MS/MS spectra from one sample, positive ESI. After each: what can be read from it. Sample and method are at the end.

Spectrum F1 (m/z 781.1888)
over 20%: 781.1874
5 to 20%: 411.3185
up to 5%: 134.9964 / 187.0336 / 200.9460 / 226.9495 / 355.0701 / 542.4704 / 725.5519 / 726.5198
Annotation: Likely siloxane background ion. A better scan would help confirm this. It comes off at 9.0 min.

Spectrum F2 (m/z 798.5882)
over 20%: 355.2617 [C24H35O2+] / 356.2643 / 373.2707 [C24H37O3+]
5 to 20%: 337.2494 [C24H33O+] / 374.2742
up to 5%: 255.2090 [C19H27+] / 413.2641 [C26H37O4+]
Annotation: [2M+NH4]+ of C24H38O4; a weak lead is CC(CCC(=O)O)C1CCC2C3CC(=O)C4CC(O)CCC4(C)C3CCC12C or something close to it. Another ion of the same compound would help confirm this. It comes off at 5.1 min.

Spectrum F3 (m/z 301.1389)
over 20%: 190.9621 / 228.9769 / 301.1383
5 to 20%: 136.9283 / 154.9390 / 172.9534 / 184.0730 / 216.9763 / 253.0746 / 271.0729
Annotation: Best ion formula, uncertain: C16H22NaO4+. Another ion of the same compound would help confirm this. Much of the strong signal is not assigned to this ion. It comes off at 6.3 min.

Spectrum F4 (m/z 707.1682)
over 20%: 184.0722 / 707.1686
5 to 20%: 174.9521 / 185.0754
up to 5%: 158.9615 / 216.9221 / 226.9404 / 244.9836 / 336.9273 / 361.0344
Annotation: Likely siloxane background ion. A better scan would help confirm this. It comes off at 8.6 min.

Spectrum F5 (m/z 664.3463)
over 20%: 122.0574 / 140.0722 / 188.0923 [C8H14NO4+] / 206.1029 [C8H16NO5+] / 220.0360 / 361.2735 [C23H37O3+] / 362.2756 / 562.2957 / 580.3007 [C30H47NO8P+ (loss of CH8O4)] / 622.0343
Annotation: Ion C31H55NO12P+, likely [M+H]+ of C31H54NO12P; structure open. A better scan would help confirm this. It comes off at 5.6 min.
Possible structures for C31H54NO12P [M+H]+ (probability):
- CCCCCC=CCC=CCC=CCC=CCCCC(=O)OC(CO)COP(=O)(O)OCCNCC1(O)OCC(O)C(O)C1O (in silico), p=0.09
- CCCCCC=CCC=CCC=CCC=CCCCC(=O)OCC(O)COP(=O)(O)OCCNCC1(O)OCC(O)C(O)C1O (in silico), p=0.05
- other, p=0.86

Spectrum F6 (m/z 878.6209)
over 20%: 252.2699 [C17H34N+] / 264.2677 [C18H34N+] / 518.4927 [C34H64NO2+] / 536.5027 [C34H66NO3+]
5 to 20%: 265.2719 / 282.2711 / 506.5005 / 518.4406 [C29H60NO6+] / 519.5008 / 537.5038
Annotation: A weak lead: Hex2Cer 34:1;O3, C46H87NO14, [M+H]+. It comes off at 8.2 min.

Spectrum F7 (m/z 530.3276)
over 20%: 104.1057 [C5H14NO+] / 471.2822 [C25H44O6P+ (loss of C2H5NO)] / 472.2845 / 473.2645 [C24H42O7P+ (loss of C3H7N)]
5 to 20%: 146.9819 [C4H4O4P+] / 389.3023 [C25H41O3+ (loss of C2H8NO4P)]
up to 5%: 327.2932
Annotation: A weak lead: LPE 22:4, C27H48NO7P, [M+H]+. A better scan would help confirm this. It comes off at 6.2 min.

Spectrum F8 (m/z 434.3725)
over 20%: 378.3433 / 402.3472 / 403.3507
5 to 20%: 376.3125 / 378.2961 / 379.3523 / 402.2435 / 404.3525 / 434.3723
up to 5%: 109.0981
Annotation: Mass differences fit CH4O to 402.3472. Formula candidates: C26H48N3O2+ (score 0.26, explains 58%). It comes off at 7.0 min.

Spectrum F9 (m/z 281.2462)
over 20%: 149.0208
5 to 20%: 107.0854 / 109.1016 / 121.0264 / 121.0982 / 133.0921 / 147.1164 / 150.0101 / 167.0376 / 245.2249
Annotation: Ion formula C18H33O2+; adduct and structure open. A better scan would help confirm this. Much of the strong signal is not assigned to this ion. It comes off at 7.3 min.

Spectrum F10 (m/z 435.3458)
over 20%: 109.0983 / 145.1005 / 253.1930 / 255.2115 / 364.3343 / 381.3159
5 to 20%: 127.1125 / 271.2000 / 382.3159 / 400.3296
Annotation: Ion formula C27H47O4+; adduct and structure open. Much of the strong signal is not assigned to this ion. It comes off at 6.6 min.

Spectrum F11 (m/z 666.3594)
over 20%: 228.0830 / 290.0377 / 341.3027 [C21H41O3+] / 461.2603 / 462.2654 / 630.3367 / 666.3671
5 to 20%: 308.0483 / 337.2620 / 443.2618
Annotation: Ion C29H58NNaO12P+, likely [M+Na]+ of C29H58NO12P; structure open. A better scan would help confirm this. It comes off at 6.2 min.
Possible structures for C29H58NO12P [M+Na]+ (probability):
- CCCCCCCCCCCCCCCCCC(=O)OCC(O)COP(=O)(O)OCCNCC1(O)OCC(O)C(O)C1O, p=0.31
- CCCCCCCCCCCCCCCCCC(=O)OC(CO)COP(=O)(O)OCCNCC1(O)OCC(O)C(O)C1O, p=0.06
- other, p=0.63

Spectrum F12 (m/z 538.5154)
over 20%: 264.2667 [C18H34N+]
5 to 20%: 96.0801 [C6H10N+] / 200.9496 / 256.2622 [C16H34NO+] / 265.2701 / 282.2603 / 283.2725 / 311.2832
up to 5%: 147.9994 / 184.0799
Annotation: Probably Cer 34:1;O2, C34H67NO3, as [M+H]+. It comes off at 8.1 min.

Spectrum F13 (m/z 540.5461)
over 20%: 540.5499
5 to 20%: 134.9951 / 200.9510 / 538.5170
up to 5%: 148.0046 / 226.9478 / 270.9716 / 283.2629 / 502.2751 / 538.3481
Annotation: Likely inorganic or metal-containing ion. A better scan would help confirm this. It comes off at 9.0 min.

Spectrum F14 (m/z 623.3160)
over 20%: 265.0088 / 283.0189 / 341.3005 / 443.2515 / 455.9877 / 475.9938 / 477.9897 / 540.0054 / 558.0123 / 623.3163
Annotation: Ion formula C27H53NaO12P+; adduct and structure open. A better scan would help confirm this. It comes off at 6.7 min.

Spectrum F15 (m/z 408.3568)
over 20%: 376.3302 [C23H42N3O+ (loss of CH4O)] / 377.3342 / 408.3533 [precursor]
5 to 20%: 128.0808 [C5H10N3O+] / 374.3174 [C23H40N3O+ (loss of CH6O)]
up to 5%: 126.0628 / 305.2895
Annotation: Best ion formula, uncertain: C24H46N3O2+. It comes off at 6.6 min.

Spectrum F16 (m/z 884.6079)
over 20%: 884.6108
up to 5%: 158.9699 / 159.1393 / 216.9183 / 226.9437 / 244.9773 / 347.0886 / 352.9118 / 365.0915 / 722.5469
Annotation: Ion formula C46H87NNaO13+; adduct and structure open. Another ion of the same compound would help confirm this. It comes off at 8.4 min.

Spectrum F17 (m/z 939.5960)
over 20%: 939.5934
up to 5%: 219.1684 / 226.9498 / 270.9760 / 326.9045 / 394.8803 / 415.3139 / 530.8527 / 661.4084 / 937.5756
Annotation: Best ion formula, uncertain: C51H88O13P+. A better scan would help confirm this. It comes off at 8.6 min.

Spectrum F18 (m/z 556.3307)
over 20%: 126.0195 / 213.1620 [C16H21+] / 248.0921 / 255.2106 / 367.2910 / 377.2827 / 502.2962 [C29H44NO4S+ (loss of 3 H2O)] / 503.3098
5 to 20%: 253.1928 [C19H25+] / 520.2989
Annotation: Best ion formula, uncertain: C29H50NO7S+. It comes off at 4.6 min.

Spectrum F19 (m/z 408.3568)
over 20%: 376.3307 [C23H42N3O+ (loss of CH4O)] / 408.3557 [precursor]
5 to 20%: 126.0658 [C5H8N3O+] / 305.2903 [C20H37N2+ (loss of C4H9NO2)] / 377.3268
up to 5%: 128.0813 [C5H10N3O+]
Annotation: Best ion formula, uncertain: C24H46N3O2+. It comes off at 6.6 min.

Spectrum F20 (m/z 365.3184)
over 20%: 133.0995 [C10H13+] / 145.1011 [C11H13+] / 157.0985 / 159.1150 [C12H15+] / 173.1301 [C13H17+ (loss of C14H24)] / 199.1496 / 201.1647 [C15H21+ (loss of C12H20)] / 253.1966 / 281.2219 [C21H29+ (loss of C6H12)] / 365.3166 [precursor]
Annotation: Best ion formula, uncertain: C27H41+. It comes off at 5.4 min.

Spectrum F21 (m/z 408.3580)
over 20%: 374.3156 [C23H40N3O+ (loss of CH6O)] / 376.3289 [C23H42N3O+ (loss of CH4O)] / 377.3341
5 to 20%: 153.0396 / 305.2932 [C20H37N2+ (loss of C4H9NO2)] / 348.3306 / 375.3175 / 408.3575 [precursor]
up to 5%: 225.0394 / 406.3472
Annotation: Best ion formula, uncertain: C24H46N3O2+. A better scan would help confirm this. It comes off at 6.5 min.

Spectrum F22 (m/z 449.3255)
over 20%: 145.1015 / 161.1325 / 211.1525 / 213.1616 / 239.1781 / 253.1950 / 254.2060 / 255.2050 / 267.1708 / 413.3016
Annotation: Ion formula C27H45O5+; adduct and structure open. Much of the strong signal is not assigned to this ion. It comes off at 4.6 min.

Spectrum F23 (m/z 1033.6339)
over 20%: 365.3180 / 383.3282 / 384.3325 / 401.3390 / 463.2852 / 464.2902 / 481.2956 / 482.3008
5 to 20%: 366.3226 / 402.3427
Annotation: Best ion formula, uncertain: C54H97O14S2+. It comes off at 5.4 min.

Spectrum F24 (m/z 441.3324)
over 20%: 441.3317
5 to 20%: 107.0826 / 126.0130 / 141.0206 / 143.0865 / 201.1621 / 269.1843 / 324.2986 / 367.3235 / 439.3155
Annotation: Best ion formula, uncertain: C27H46NaO3+. A better scan would help confirm this. It comes off at 5.4 min.

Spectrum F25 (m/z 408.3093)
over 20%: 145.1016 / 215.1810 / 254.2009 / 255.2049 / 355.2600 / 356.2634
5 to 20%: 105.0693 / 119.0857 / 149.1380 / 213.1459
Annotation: Best ion formula, uncertain: C24H42NO4+. It comes off at 5.2 min.

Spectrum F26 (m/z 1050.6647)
over 20%: 365.3182 / 383.3283 / 384.3310 / 401.3399 / 436.3760 [C27H50NO3+] / 441.3289 / 454.3882 [C27H52NO4+] / 463.2849 / 481.2950 / 534.3444
Annotation: Ion C54H100NO14S2+, likely [2M+NH4]+ of C27H48O7S; structure open. Another ion of the same compound would help confirm this. It comes off at 5.4 min.

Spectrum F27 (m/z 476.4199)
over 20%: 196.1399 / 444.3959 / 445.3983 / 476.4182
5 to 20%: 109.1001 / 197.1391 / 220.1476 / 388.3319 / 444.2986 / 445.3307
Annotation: Mass differences fit CH4O to 444.3959. Formula candidates: C29H54N3O2+ (score 0.15, explains 54%). It comes off at 7.3 min.

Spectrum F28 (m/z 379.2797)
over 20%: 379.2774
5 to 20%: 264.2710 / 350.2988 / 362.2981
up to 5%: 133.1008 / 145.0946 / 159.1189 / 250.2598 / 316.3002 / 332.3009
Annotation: By mass alone: 133.1008 C10H13+. It comes off at 7.2 min.

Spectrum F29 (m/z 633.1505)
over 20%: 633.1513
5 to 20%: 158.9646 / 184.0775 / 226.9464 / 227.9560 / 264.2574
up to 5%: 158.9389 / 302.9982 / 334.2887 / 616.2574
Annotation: Likely siloxane background ion. A better scan would help confirm this. It comes off at 8.2 min.

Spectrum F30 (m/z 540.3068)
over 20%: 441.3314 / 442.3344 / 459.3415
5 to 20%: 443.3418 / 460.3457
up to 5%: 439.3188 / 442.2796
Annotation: Best ion formula, uncertain: C27H48NaO7S+. What was isolated is the M+1 isotope of that ion. It comes off at 5.5 min.

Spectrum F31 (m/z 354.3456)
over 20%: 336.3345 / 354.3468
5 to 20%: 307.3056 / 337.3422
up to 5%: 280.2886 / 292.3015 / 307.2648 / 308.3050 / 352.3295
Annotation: Mass differences fit H2O to 336.3345. Formula candidates: C21H44N3O+ (score 0.59, explains 68%). The first would be C21H43N3O as [M+H]+. Under C21H44N3O+: peaks explained: 336.3345 C21H42N3+, 308.3050 C19H38N3+, 292.3015 C20H38N+. It comes off at 6.2 min.

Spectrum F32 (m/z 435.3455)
over 20%: 109.0989 [C8H13+] / 147.1160 [C11H15+] / 199.1482 [C15H19+] / 213.1658 / 253.1955 / 255.2080 / 281.2233 / 363.3001 [C27H39+ (loss of H8O4)] / 367.3015 [C26H39O+ (loss of CH8O3)] / 381.3122 [C27H41O+ (loss of 3 H2O)]
Annotation: Ion C27H47O4+, likely [M+H]+ of C27H46O4; structure open. It comes off at 5.8 min.

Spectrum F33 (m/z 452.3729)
over 20%: 109.1000 [C8H13+] / 147.1147 [C11H15+] / 213.1630 [C16H21+] / 253.1933 / 255.2068 / 281.2254 / 363.3028 [C27H39+ (loss of H11NO4)] / 364.3042 / 381.3140 [C27H41O+ (loss of H9NO3)] / 382.3181
Annotation: Best ion formula, uncertain: C27H50NO4+. A better scan would help confirm this. It comes off at 5.7 min.
Possible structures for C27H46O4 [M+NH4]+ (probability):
- CC(CCC(O)C(C)(C)O)C1CCC2C3C(O)CC4CC(=O)CCC4(C)C3CCC12C, p=0.05
- 3alpha,7alpha,12alpha-trihydroxy-5beta-cholestan-26-al, CC(C=O)CCCC(C)C1CCC2C3C(O)CC4CC(O)CCC4(C)C3CC(O)C12C, p=0.04
- 5beta-Cholest-25-ene-3alpha,7alpha,12alpha,24-tetrol, C=C(C)C(O)CCC(C)C1CCC2C3C(O)CC4CC(O)CCC4(C)C3CC(O)C12C, p=0.03
- other, p=0.88

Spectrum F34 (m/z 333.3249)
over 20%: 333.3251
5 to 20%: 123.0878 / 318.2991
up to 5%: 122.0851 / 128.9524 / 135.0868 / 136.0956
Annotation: Ion formula C22H41N2+; adduct and structure open. A better scan would help confirm this. It comes off at 8.9 min.

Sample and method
Source given for the study: animalia
Acquired on: maXis
Preparation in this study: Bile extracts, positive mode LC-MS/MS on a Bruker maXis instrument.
Material: bile
Method: positive mode LC-MS/MS, maXis
Title: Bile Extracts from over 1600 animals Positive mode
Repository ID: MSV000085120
